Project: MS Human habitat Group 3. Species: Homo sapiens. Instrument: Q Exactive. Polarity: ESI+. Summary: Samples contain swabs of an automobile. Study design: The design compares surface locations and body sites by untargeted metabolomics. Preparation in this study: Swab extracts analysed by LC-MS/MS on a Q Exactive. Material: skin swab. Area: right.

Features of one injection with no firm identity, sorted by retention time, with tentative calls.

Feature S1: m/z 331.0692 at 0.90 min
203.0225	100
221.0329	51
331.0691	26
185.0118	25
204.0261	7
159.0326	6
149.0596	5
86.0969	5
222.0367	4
Losses from the precursor: C6H10O4 to 185.0118. Tentative formulas, best first: C12H16N2O7P+ 0.74. The first would be C12H15N2O7P as [M+H]+. Under C12H16N2O7P+: assigned ions: 221.0329 C6H10N2O5P+, 203.0225 C6H8N2O4P+, 185.0118 C6H6N2O3P+, 149.0596 C9H9O2+, 86.0969 C5H12N+. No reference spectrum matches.

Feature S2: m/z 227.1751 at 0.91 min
227.1752	100	precursor
167.0701	43
209.1648	22	C12H21N2O+
96.0812	19	C6H10N+
183.1133	16	C9H15N2O2+
114.0915	14	C6H12NO+
84.0449	10	C4H6NO+
118.0864	10	C5H12NO2+
183.0131	6
87.0558	6	C3H7N2O+
169.0857	6
210.1710	4
151.0753	4
137.0597	3
109.0649	3	C7H9O+
113.1076	3	C6H13N2+
97.0662	3
193.0867	3
165.0904	3
79.0548	3	C6H7+
121.0650	3	C8H9O+
181.0881	3
153.0544	3
165.0546	2
203.0258	2
149.0600	2
86.0969	2	C5H12N+
204.0264	2
95.0495	2	C6H7O+
111.0444	2	C6H7O2+
123.0805	2	C8H11O+
163.0755	2
138.0930	2
123.0457	2
116.0720	2
209.0828	2
Ion formula C12H23N2O2+; adduct and structure open. This scan alone may not settle the call. Confidence 0.91.

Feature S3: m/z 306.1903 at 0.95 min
187.0964	100	C9H15O4+
306.1908	33	precursor
188.0997	12
169.0859	6	C9H13O3+
143.0703	5	C7H11O3+
Tentative composition C12H29NNaO6+. This ion alone may not settle the call. Confidence 0.80.

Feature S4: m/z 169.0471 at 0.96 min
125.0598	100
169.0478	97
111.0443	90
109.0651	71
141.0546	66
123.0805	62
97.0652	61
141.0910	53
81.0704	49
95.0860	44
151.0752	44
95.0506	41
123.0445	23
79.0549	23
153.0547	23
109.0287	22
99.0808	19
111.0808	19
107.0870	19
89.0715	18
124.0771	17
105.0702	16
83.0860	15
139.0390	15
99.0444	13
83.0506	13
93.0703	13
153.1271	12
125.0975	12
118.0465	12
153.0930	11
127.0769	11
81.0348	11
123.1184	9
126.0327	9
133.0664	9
Tentative composition C6H10NaO4+. The call may need more than this one scan.

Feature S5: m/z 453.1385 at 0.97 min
139.0389	100	C7H7O3+
123.0442	45	C7H7O2+
291.0861	27	C15H15O6+
165.0546	18	C9H9O3+
147.0441	11	C9H7O2+
140.0423	8
207.0651	6	C11H11O4+
292.0947	5
124.0490	4
Tentatively Catechin 7-O-glucopyranoside, OCC1OC(Oc2cc(O)c3c(c2)OC(c2ccc(O)c(O)c2)C(O)C3)C(O)C(O)C1O or a related isomer (C21H24O11, [M+H]+). Class: Flavonoids. Confidence 0.50.
Ranked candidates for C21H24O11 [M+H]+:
Catechin 7-O-glucopyranoside, OCC1OC(Oc2cc(O)c3c(c2)OC(c2ccc(O)c(O)c2)C(O)C3)C(O)C(O)C1O (50%)
Catechin-5-O-glucoside, OCC1OC(Oc2cc(O)cc3c2CC(O)C(c2ccc(O)c(O)c2)O3)C(O)C(O)C1O (17%)
Catechin 4'-O-glucopyranoside, OCC1OC(Oc2ccc(C3Oc4cc(O)cc(O)c4CC3O)cc2O)C(O)C(O)C1O (7%)
Catechin 3'-glucoside, OCC1OC(Oc2cc(C3Oc4cc(O)cc(O)c4CC3O)ccc2O)C(O)C(O)C1O (5%)
other (21%)

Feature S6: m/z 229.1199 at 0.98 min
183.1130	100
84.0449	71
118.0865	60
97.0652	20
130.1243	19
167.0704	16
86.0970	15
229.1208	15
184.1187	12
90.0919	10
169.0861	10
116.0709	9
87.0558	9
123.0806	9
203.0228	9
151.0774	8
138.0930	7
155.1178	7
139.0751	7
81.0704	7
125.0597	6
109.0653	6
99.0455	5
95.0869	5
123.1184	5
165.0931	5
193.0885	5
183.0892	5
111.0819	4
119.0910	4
Small ions: 123.0806 C8H11O+, 118.0865 C5H12NO2+, 116.0709 C5H10NO2+, 109.0653 C7H9O+, 97.0652 C6H9O+, 90.0919 C4H12NO+, 87.0558 C3H7N2O+, 86.0970 C5H12N+, 84.0449 C4H6NO+, 81.0704 C6H9+. Often a marker: 86.0970 (leucine or isoleucine immonium), 84.0449 (glutamate or glutamine fragment); isomers are possible. No formula scored well. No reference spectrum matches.

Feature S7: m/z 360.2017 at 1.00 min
360.2012	100	precursor
260.1125	65	C11H18NO6+
102.0917	52	C5H12NO+
140.0467	23	C7H8O3+•
230.1071	20
199.0601	20	C9H11O5+
155.0702	20	C8H11O3+
215.0367	18
220.0814	16	C8H14NO6+
203.0578	15
123.1170	13	C9H15+
343.0899	12
85.0298	11
261.1199	11
217.0285	10
181.0493	8	C9H9O4+
86.0969	8	C5H12N+
125.0977	7
123.0457	7
145.0512	7
81.0712	7
99.0455	7
143.1082	6
127.0406	5
325.0789	5
95.0504	5
Tentative composition C17H30NO7+. This scan alone may not settle the call. Confidence 0.77.

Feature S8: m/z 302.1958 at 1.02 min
102.0917	100	C5H12NO+
302.1959	75	precursor
123.1170	28	C9H15+
151.0390	18	C8H7O3+
187.0964	9	C9H15O4+
103.0949	6
123.0443	6	C7H7O2+
137.0598	5	C8H9O2+
81.0705	5	C6H9+
128.1071	4	C7H14NO+
Likely CC1(C)CC(OC(=O)CCC(=O)O)CC(C)(C)N1CCO (C15H27NO5, [M+H]+). Confidence 0.71.
Ranked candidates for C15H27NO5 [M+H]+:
CC1(C)CC(OC(=O)CCC(=O)O)CC(C)(C)N1CCO (71%)
other (29%)

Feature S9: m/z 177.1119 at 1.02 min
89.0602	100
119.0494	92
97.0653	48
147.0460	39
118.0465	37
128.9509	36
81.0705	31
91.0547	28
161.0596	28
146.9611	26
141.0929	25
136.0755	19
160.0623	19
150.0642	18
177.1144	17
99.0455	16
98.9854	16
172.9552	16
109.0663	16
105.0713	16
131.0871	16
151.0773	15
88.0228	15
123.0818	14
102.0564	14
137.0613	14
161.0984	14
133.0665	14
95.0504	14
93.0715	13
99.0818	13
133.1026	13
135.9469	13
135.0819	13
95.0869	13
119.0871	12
Ion formula C8H17O4+; adduct and structure open. Some main peaks are unassigned, so the spectrum may be mixed.

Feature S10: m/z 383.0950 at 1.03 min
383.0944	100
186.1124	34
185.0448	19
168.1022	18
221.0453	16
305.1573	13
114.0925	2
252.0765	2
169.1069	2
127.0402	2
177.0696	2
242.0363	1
Ion C15H20NaO10+, likely [M+Na]+ of C15H20O10; structure open.

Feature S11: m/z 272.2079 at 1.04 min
130.0976	100	C5H12N3O+
113.0712	51	C5H9N2O+
272.2080	34	precursor
117.1388	20	C6H17N2+
156.0768	19	C6H10N3O2+
100.1125	16	C6H14N+
143.1178	9	C7H15N2O+
131.1013	6
87.0558	6	C3H7N2O+
89.0714	5	C3H9N2O+
Tentative composition C12H26N5O2+. Confidence 0.65.

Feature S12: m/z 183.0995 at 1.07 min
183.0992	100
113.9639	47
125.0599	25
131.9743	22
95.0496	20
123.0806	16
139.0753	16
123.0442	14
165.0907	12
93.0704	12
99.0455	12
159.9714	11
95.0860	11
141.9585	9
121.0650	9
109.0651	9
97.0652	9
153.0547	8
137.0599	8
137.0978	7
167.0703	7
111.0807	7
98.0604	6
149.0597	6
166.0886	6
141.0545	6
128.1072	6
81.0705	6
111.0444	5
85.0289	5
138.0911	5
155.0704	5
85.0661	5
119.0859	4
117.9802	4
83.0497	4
Ion formula C6H11N6O+; adduct and structure open. Possibly formed in the source.

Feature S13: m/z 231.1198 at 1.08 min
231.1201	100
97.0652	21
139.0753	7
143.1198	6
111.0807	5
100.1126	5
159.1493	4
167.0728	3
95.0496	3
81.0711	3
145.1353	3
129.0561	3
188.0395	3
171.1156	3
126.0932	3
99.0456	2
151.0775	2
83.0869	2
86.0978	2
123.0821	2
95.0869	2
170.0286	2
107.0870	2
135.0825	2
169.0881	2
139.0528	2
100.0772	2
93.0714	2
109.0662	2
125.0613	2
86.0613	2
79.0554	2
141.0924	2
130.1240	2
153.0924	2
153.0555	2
No formula scored well. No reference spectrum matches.

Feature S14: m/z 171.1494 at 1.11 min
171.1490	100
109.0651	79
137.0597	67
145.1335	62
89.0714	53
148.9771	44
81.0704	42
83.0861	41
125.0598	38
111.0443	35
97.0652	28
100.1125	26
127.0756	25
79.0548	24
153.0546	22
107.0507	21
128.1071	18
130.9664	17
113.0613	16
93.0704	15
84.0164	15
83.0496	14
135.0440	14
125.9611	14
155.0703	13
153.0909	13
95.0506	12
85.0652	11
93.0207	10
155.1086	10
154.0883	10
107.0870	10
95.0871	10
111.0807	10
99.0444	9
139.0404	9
Tentative composition C9H19N2O+. The call may need more than this one scan.

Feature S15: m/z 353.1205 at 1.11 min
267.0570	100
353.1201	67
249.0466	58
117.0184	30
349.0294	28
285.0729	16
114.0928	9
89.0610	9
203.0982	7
Ion formula C15H22NaO8+; adduct and structure open. This ion alone may not settle the call. Some main peaks are unassigned, so the spectrum may be mixed.

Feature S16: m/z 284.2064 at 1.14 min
239.1488	100	C10H23O6+
89.0602	67	C4H9O2+
133.0860	55
103.0394	27	C4H7O3+
240.1520	14
221.1015	12
177.1121	9
103.0759	7	C5H11O2+
87.0455	7
151.0964	6	C6H15O4+
239.1262	5
119.0705	4	C5H11O3+
134.0896	4
Ion C12H30NO6+, likely [M+NH4]+ of C12H26O6; structure open. Confidence 0.88.
